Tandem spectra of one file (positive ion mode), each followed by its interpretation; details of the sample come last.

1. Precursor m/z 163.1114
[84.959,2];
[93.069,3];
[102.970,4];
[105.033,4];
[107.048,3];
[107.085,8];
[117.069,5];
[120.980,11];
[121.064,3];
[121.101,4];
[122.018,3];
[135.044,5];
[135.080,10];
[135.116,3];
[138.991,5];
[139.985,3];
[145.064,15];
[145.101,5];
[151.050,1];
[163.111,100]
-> Ion C11H15O+, likely [M+H]+ of C11H14O; structure open. Eluted at 40 s.

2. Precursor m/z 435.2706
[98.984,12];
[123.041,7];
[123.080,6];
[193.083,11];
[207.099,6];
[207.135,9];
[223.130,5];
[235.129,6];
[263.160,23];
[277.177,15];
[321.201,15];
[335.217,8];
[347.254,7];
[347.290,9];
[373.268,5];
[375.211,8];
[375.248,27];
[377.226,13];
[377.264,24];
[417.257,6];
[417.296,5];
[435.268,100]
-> Ion formula probably C23H40NaO6+. Eluted at 544 s.
Peaks:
  123.041 C5H8NaO2+
  193.083 C9H14NaO3+
  207.099 C10H16NaO3+
  207.135 C11H20NaO2+
  223.130 C11H20NaO3+
  235.129 C12H20NaO3+
  263.160 C14H24NaO3+
  321.201 C17H30NaO4+
  335.217 C18H32NaO4+
  347.290 C21H40NaO2+
  373.268 C22H38NaO3+
  375.211 C20H32NaO5+
  375.248 C21H36NaO4+
  377.226 C20H34NaO5+
  377.264 C21H38NaO4+
  417.257 C23H38NaO5+
  435.268 C23H40NaO6+ (precursor)

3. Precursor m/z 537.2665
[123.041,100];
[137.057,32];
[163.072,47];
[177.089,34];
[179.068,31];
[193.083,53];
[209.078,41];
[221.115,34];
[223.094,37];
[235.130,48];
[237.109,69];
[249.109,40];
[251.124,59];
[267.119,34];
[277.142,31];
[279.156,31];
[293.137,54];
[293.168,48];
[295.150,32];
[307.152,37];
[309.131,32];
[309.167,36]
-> Candidate ion formulas, none certain: C26H42NaO10+ 0.12. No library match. Eluted at 499 s.

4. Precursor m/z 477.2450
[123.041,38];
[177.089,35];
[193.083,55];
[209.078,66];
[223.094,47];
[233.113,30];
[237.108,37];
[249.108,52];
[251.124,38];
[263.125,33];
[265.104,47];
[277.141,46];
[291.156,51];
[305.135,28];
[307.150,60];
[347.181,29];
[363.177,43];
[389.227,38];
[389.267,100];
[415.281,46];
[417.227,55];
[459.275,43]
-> Candidate ion formulas, none certain: C24H38NaO8+ 0.11. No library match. Eluted at 501 s.

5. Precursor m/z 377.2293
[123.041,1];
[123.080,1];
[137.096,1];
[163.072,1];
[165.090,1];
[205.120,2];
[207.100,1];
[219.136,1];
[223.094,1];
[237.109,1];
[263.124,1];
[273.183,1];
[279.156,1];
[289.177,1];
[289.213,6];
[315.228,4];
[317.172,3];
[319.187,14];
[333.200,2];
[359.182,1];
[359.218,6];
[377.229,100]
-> Ion formula probably C20H34NaO5+. Eluted at 491 s.
Peaks:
  123.041 C5H8NaO2+
  137.096 C9H13O+
  163.072 C8H12NaO2+
  165.090 C10H13O2+
  207.100 C12H15O3+
  219.136 C14H19O2+
  223.094 C10H16NaO4+
  237.109 C11H18NaO4+
  263.124 C13H20NaO4+
  315.228 C19H32NaO2+
  317.172 C17H26NaO4+
  333.200 C18H30NaO4+
  359.218 C20H32NaO4+
  377.229 C20H34NaO5+ (precursor)

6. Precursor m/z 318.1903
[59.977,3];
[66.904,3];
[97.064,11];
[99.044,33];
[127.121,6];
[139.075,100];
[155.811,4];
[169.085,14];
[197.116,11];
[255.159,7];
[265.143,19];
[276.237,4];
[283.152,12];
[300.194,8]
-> Ion formula probably C15H28NO6+. Eluted at 234 s.
Peaks:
  97.064 C6H9O+
  99.044 C5H7O2+
  139.075 C8H11O2+
  169.085 C9H13O3+
  197.116 C11H17O3+
  255.159 C14H23O4+
  265.143 C15H21O4+
  283.152 C15H23O5+

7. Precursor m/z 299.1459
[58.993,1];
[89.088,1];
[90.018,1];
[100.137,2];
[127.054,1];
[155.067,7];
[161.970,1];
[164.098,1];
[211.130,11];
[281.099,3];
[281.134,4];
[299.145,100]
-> Ion formula probably C13H24NaO6+. Eluted at 151 s.
Peaks:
  127.054 C10H7+
  155.067 C6H12NaO3+
  211.130 C10H20NaO3+
  281.134 C13H22NaO5+
  299.145 C13H24NaO6+ (precursor)

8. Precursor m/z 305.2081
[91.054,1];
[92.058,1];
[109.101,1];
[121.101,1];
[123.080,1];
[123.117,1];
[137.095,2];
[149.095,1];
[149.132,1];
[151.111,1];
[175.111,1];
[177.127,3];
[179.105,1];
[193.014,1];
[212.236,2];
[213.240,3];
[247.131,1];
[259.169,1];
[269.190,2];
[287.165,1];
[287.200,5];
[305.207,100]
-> Ion formula probably C19H29O3+. The call may need more than this one scan. Eluted at 526 s.
Peaks:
  91.054 C7H7+
  109.101 C8H13+
  121.101 C9H13+
  123.117 C9H15+
  137.095 C9H13O+
  149.095 C10H13O+
  149.132 C11H17+
  151.111 C10H15O+
  175.111 C12H15O+
  177.127 C12H17O+
  179.105 C11H15O2+
  247.131 C15H19O3+
  259.169 C17H23O2+
  269.190 C19H25O+
  287.200 C19H27O2+
  305.207 C19H29O3+ (precursor)

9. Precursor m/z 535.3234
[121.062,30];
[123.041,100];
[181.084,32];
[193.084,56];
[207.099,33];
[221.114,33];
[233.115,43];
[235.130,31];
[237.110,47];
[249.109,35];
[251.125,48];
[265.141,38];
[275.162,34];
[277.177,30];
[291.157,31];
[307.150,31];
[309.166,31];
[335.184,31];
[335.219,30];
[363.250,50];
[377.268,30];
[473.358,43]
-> Candidate ion formulas, none certain: C28H48NaO8+ 0.18. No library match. Eluted at 566 s.

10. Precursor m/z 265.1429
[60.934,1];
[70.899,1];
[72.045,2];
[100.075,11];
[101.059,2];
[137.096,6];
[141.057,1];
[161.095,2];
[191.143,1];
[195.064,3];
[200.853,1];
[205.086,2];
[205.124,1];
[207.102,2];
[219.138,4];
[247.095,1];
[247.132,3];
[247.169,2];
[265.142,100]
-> Ion C15H21O4+, likely [M+H]+ of C15H20O4; structure open. Eluted at 102 s.
Peaks:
  101.059 C5H9O2+
  137.096 C9H13O+
  161.095 C11H13O+
  191.143 C13H19O+
  195.064 C10H11O4+
  205.086 C12H13O3+
  207.102 C12H15O3+
  219.138 C14H19O2+
  247.132 C15H19O3+
  265.142 C15H21O4+ (precursor)

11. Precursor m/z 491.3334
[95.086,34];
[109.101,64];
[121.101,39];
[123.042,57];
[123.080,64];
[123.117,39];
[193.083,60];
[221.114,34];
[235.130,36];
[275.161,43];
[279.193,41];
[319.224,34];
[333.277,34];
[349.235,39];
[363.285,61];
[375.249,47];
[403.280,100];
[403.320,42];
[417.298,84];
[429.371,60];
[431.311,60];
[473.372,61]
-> Losses from the precursor: C2H4O2 to 431.311. Small ions: 123.117 C9H15+, 121.101 C9H13+, 109.101 C8H13+, 95.086 C7H11+. Candidate ion formulas, none certain: C27H48NaO6+ 0.12. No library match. Eluted at 613 s.

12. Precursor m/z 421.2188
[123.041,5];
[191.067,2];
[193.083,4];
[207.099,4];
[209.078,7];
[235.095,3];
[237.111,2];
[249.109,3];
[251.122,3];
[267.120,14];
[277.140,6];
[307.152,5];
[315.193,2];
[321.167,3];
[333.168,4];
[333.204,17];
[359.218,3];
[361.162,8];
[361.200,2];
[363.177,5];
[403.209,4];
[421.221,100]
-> Ion C21H34NaO7+, likely [M+Na]+ of C21H34O7; structure open. Eluted at 389 s.
Peaks:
  123.041 C5H8NaO2+
  191.067 C9H12NaO3+
  193.083 C9H14NaO3+
  207.099 C10H16NaO3+
  209.078 C9H14NaO4+
  237.111 C13H17O4+
  249.109 C12H18NaO4+
  251.122 C12H20NaO4+
  267.120 C12H20NaO5+
  277.140 C14H22NaO4+
  359.218 C20H32NaO4+
  361.162 C18H26NaO6+
  361.200 C21H29O5+
  403.209 C21H32NaO6+
  421.221 C21H34NaO7+ (precursor)

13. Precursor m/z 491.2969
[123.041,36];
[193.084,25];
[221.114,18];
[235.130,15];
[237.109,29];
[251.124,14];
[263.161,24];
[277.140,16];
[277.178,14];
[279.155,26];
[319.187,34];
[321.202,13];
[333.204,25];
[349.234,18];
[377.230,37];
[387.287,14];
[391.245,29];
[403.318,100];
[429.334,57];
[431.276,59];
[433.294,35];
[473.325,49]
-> Losses from the precursor: C2H4O2 to 431.276. No confident formula. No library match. Eluted at 566 s.

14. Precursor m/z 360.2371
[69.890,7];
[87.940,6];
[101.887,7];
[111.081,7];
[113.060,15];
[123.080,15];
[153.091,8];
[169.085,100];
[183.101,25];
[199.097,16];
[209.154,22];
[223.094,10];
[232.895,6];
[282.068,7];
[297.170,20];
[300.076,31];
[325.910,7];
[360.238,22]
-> Composition C18H34NO6+; not identified further. This scan alone may not settle the call. Eluted at 267 s.
Peaks:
  111.081 C7H11O+
  113.060 C6H9O2+
  153.091 C9H13O2+
  169.085 C9H13O3+
  183.101 C10H15O3+
  199.097 C10H15O4+
  209.154 C13H21O2+
  297.170 C16H25O5+
  360.238 C18H34NO6+ (precursor)

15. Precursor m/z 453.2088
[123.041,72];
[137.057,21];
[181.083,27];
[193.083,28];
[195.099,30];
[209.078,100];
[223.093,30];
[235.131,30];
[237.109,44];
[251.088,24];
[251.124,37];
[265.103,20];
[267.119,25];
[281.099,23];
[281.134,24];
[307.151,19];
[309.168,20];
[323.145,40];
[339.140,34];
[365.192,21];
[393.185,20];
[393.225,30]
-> Ion C21H34NaO9+, likely [M+Na]+ of C21H34O9; structure open. Eluted at 390 s.
Peaks:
  123.041 C5H8NaO2+
  137.057 C6H10NaO2+
  181.083 C8H14NaO3+
  193.083 C9H14NaO3+
  195.099 C9H16NaO3+
  209.078 C9H14NaO4+
  223.093 C10H16NaO4+
  251.088 C11H16NaO5+
  251.124 C12H20NaO4+
  265.103 C12H18NaO5+
  267.119 C12H20NaO5+
  281.134 C13H22NaO5+
  307.151 C15H24NaO5+
  323.145 C15H24NaO6+
  393.185 C19H30NaO7+

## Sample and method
MS platform: LTQ Orbitrap Elite
Study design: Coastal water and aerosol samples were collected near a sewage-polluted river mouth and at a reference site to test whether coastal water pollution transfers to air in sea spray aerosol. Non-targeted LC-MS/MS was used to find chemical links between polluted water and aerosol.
Material: sea spray aerosol on filter
Run type: standard
Data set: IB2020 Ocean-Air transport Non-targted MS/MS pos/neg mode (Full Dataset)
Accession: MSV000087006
